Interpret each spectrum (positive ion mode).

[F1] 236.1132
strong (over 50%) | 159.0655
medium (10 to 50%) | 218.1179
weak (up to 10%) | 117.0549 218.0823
[M+NH4]+ of C9H14O6, probably triacetin, CC(=O)OCC(COC(C)=O)OC(C)=O. tR 110 s.
Chance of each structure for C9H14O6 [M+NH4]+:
  81% triacetin, CC(=O)OCC(COC(C)=O)OC(C)=O
  4% 1,1-diacetyloxypropan-2-yl acetate, CC(=O)OC(C)C(OC(C)=O)OC(C)=O
  15% none of these
Assigned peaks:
  117.0549 = C5H9O3+
  159.0655 = C7H11O4+ loss of C2H7NO2

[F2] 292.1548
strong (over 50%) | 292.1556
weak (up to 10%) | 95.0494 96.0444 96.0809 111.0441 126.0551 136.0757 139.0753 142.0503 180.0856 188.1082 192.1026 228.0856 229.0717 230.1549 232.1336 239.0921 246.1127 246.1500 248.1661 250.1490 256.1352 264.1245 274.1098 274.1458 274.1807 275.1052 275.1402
Best ion formula, uncertain: C16H22NO4+. tR 111 s.

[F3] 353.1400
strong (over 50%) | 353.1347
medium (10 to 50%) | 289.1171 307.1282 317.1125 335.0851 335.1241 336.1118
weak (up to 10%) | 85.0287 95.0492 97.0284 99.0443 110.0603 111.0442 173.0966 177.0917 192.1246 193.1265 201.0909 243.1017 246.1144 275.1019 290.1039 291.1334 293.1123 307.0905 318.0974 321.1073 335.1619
Reads as metal adduct ion. tR 111 s.

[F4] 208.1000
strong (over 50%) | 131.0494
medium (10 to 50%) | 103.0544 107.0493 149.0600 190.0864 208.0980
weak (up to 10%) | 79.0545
Ion C11H14NO3+, likely [M+H]+ of C11H13NO3; structure open. tR 112 s.
Assigned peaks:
  79.0545 = C6H7+
  103.0544 = C8H7+
  107.0493 = C7H7O+
  131.0494 = C9H7O+ loss of C2H7NO2
  149.0600 = C9H9O2+ loss of C2H5NO
  190.0864 = C11H12NO2+ loss of H2O
  208.0980 = C11H14NO3+ (precursor)

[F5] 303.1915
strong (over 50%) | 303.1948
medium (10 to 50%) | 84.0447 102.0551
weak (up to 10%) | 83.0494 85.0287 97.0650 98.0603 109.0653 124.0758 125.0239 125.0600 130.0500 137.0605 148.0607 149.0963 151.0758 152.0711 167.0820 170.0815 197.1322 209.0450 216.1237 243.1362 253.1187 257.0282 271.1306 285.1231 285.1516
Formula candidates: C14H27N2O5+ (score 0.73, explains 67%). If right, neutral C14H26N2O5, [M+H]+. If C14H27N2O5+: assigned ions: 216.1237 C10H18NO4+, 170.0815 C8H12NO3+, 152.0711 C8H10NO2+, 151.0758 C9H11O2+, 149.0963 C10H13O+, 148.0607 C5H10NO4+, 137.0605 C8H9O2+, 130.0500 C5H8NO3+, 125.0600 C7H9O2+, 125.0239 C6H5O3+, 124.0758 C7H10NO+, 109.0653 C7H9O+, 102.0551 C4H8NO2+, 98.0603 C5H8NO+, 97.0650 C6H9O+, 85.0287 C4H5O2+, 84.0447 C4H6NO+, 83.0494 C5H7O+. tR 112 s.

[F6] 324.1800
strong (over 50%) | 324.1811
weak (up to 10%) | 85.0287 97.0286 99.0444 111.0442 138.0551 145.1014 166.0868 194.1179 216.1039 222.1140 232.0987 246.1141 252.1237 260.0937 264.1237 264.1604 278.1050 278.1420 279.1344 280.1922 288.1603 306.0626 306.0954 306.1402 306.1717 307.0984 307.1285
By mass alone: 166.0868 C9H12NO2+, 138.0551 C7H8NO2+, 111.0442 C6H7O2+, 99.0444 C5H7O2+, 97.0286 C5H5O2+, 85.0287 C4H5O2+. tR 114 s.

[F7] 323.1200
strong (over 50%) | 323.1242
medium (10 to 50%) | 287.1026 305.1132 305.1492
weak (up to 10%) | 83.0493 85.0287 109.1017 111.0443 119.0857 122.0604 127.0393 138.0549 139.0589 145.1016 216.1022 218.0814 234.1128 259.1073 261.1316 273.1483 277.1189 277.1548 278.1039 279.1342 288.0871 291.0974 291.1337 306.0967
By mass alone: 138.0549 C7H8NO2+, 127.0393 C6H7O3+, 122.0604 C7H8NO+, 119.0857 C9H11+, 111.0443 C6H7O2+, 109.1017 C8H13+, 85.0287 C4H5O2+, 83.0493 C5H7O+. tR 114 s.

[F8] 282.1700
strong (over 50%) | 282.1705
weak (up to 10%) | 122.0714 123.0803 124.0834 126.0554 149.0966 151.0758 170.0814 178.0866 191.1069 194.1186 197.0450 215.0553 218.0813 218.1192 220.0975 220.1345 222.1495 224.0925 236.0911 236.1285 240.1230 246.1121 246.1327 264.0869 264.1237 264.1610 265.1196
Ion C15H24NO4+, likely [M+H]+ of C15H23NO4; structure open. tR 115 s.
Assigned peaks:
  123.0803 = C8H11O+
  126.0554 = C6H8NO2+
  149.0966 = C10H13O+
  151.0758 = C9H11O2+
  170.0814 = C8H12NO3+
  178.0866 = C10H12NO2+
  191.1069 = C12H15O2+ loss of C3H9NO2
  194.1186 = C11H16NO2+ loss of C4H8O2
  220.0975 = C12H14NO3+ loss of C3H10O
  220.1345 = C13H18NO2+ loss of C2H6O2
  222.1495 = C13H20NO2+ loss of C2H4O2
  224.0925 = C11H14NO4+ loss of C4H10
  236.1285 = C13H18NO3+ loss of C2H6O
  240.1230 = C12H18NO4+ loss of C3H6
  282.1705 = C15H24NO4+ (precursor)

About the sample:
Source given for the study: environmental samples
Instrument: Q Exactive
This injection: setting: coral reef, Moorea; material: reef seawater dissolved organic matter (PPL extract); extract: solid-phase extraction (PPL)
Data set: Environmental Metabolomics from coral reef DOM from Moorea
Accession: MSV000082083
